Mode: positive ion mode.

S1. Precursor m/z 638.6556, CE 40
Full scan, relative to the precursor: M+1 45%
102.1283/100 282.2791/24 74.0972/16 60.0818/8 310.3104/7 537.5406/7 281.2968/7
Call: Fragments with one fitting formula: 102.1283 C6H16N+, 74.0972 C4H12N+. Candidate ion formulas, none certain: C40H84N3O2+ 0.47. Retention 397 s.

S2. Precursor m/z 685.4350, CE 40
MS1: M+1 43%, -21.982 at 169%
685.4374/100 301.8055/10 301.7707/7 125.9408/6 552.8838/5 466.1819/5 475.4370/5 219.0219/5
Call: Composition C42H63NaO4P+; not identified further. Another ion of the same compound would help confirm this. Retention 397 s.

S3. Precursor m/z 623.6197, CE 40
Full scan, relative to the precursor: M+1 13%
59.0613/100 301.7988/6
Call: Fragments with one fitting formula: 59.0613 C2H7N2+. Candidate ion formulas, none certain: C38H79N4O2+ 0.11. Retention 397 s.

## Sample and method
Acquired on: Thermo Q Exactive HF hybrid Orbitrap
Run type: blank
Dataset: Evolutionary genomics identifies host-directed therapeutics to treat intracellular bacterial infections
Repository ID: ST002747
